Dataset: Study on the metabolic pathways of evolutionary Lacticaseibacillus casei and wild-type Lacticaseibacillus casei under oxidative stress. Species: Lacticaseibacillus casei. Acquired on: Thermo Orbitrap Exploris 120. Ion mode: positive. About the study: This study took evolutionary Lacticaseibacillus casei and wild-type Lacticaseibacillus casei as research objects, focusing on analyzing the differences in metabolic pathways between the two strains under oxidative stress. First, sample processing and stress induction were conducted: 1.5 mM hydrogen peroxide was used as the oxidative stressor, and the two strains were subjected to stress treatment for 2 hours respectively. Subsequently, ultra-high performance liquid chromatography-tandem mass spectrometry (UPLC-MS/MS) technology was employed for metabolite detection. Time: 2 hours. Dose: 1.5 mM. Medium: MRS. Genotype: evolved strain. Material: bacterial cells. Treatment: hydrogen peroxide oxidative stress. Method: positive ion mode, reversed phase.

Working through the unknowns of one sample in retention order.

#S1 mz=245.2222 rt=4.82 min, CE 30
strong (>30%): 57.0699 [C4H9+] 62.0601 [C2H8NO+] 71.0855 [C5H11+] 156.1382 [C9H18NO+ (C4H11NO lost)] 227.2560
medium (5-30%): 63.0633 85.1012 [C6H13+] 100.0755 [C5H10NO+] 120.0806 [C8H10N+] 226.2533
Annotation: Ion formula probably C13H29N2O2+. A better scan would help confirm this. The spectrum may be mixed.
Chance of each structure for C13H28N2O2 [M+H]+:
2-amino-N-hexyl-N-(2-hydroxyethyl)-3-methylbutanamide, CCCCCCN(CCO)C(=O)C(N)C(C)C, p=0.10
none of these, p=0.90

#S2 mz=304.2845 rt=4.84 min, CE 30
strong (>30%): 304.2845 [C17H38NO3+ precursor]
medium (5-30%): 122.0812 [C4H12NO3+] 256.2634 [C16H34NO+ (CH4O2 lost)]
weak (<5%): 56.0495 [C3H6N+] 57.0698 [C4H9+] 58.0651 [C3H8N+] 71.0857 [C5H11+] 74.0601 [C3H8NO+] 118.0860 [C5H12NO2+] 286.2738 [C17H36NO2+ (H2O lost)]
Annotation: [M+H]+ of C17H37NO3; a weak lead is N,N-bis(2-hydroxyethyl)tridecan-1-amine oxide, CCCCCCCCCCCCC[N+]([O-])(CCO)CCO or something close to it. Likely class: Organonitrogen compounds.
Chance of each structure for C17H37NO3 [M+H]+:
N,N-bis(2-hydroxyethyl)tridecan-1-amine oxide, CCCCCCCCCCCCC[N+]([O-])(CCO)CCO, p=0.55
none of these, p=0.45

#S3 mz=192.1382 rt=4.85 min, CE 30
strong (>30%): 119.0492 [C8H7O+ from *C(=O)c1cccc(C)c1] 192.1382 [C12H18NO+ precursor]
medium (5-30%): 58.0652 [C3H8N+] 133.0649 [C9H9O+ (C3H9N lost)]
weak (<5%): 52.0109 100.0757 [C5H10NO+ from *C(=O)N(CC)CC] 131.0160 174.0906
Annotation: [M+H]+ of C12H17NO, probably DEET, CCN(CC)C(=O)c1cccc(C)c1. Likely class: Benzene and substituted derivatives.
Chance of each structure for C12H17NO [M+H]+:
DEET, CCN(CC)C(=O)c1cccc(C)c1, p=0.83
N,N-diethyl-4-methylbenzamide, CCN(CC)C(=O)c1ccc(C)cc1, p=0.03
none of these, p=0.14

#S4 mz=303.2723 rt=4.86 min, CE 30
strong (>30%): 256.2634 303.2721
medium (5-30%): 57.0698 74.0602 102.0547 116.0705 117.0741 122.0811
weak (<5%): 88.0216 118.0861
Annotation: Ion C17H36NO3+, likely [M+H]+ of C17H35NO3; structure open. What was isolated is the M+1 isotope of that ion.

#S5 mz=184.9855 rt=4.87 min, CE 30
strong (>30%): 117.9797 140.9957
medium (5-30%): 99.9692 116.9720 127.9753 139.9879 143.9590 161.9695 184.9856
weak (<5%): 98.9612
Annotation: Reads as inorganic or metal-containing ion.

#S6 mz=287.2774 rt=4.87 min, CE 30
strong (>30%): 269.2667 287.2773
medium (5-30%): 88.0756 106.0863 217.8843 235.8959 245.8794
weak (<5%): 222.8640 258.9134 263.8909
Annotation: The ion is C17H36NO2+. What was isolated is the M+1 isotope of that ion.

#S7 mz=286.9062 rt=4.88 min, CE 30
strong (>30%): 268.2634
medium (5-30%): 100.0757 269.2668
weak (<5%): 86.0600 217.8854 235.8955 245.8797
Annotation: Reads as inorganic or metal-containing ion. A better scan would help confirm this. The spectrum may be mixed.

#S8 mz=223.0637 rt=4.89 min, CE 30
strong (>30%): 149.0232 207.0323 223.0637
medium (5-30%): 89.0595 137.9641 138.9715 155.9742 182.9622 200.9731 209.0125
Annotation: Reads as siloxane background ion.

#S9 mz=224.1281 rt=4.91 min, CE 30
strong (>30%): 165.0545 [C9H9O3+ (C3H9N lost)] 224.1279 [C12H18NO3+ precursor]
medium (5-30%): 58.0651 [C3H8N+] 93.0698 [C7H9+] 121.0647 [C8H9O+] 155.9747 156.9827 178.9905 182.9615 200.9722
Annotation: The ion is C12H18NO3+. A better scan would help confirm this.

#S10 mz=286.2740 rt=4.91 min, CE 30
strong (>30%): 268.2633 [C17H34NO+ (H2O lost)] 286.2743 [C17H36NO2+ precursor]
medium (5-30%): 217.8846 234.9001 235.8952 245.8799 258.9117 263.8905
weak (<5%): 100.0756 [C5H10NO+] 244.8848
Annotation: Ion C17H36NO2+, likely [M+H]+ of C17H35NO2; structure open.

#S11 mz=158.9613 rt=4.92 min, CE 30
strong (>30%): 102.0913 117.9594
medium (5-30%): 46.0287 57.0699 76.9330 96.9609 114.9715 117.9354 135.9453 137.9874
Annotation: Likely iron adduct ion: FeC4H4N2Na+. A better scan would help confirm this.

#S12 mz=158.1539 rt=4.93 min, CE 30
strong (>30%): 158.1538 [C9H20NO+ precursor]
medium (5-30%): 102.0913 [C5H12NO+ (C4H8 lost)] 117.9594
weak (<5%): 46.0287 [CH4NO+] 57.0699 [C4H9+] 77.0386 95.0491 105.0447 114.9715 141.0004
Annotation: Ion formula probably C9H20NO+. A better scan would help confirm this.

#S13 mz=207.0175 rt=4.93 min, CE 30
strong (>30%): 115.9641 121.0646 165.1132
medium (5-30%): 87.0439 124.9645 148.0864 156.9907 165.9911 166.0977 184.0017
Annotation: Fragments with one fitting formula: 87.0439 C4H7O2+.

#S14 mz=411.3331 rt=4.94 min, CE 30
strong (>30%): 411.3328 [C22H43N4O3+ precursor]
medium (5-30%): 70.0652 [C4H8N+] 116.0703 [C5H10NO2+] 158.0924 [C6H12N3O2+] 175.1190 [C6H15N4O2+] 352.2844 [C21H38NO3+ (CH5N3 lost)] 394.3066 [C22H40N3O3+ (NH3 lost)]
weak (<5%): 112.0868 [C5H10N3+] 115.0867 [C5H11N2O+] 351.3009 [C21H39N2O2+ (CH4N2O lost)]
Annotation: Tentatively the lipid FA 16:1 amide of arginine (C22H42N4O3, [M+H]+).

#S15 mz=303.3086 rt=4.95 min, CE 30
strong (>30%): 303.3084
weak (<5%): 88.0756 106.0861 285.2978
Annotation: The ion is C18H40NO2+. What was isolated is the M+1 isotope of that ion.
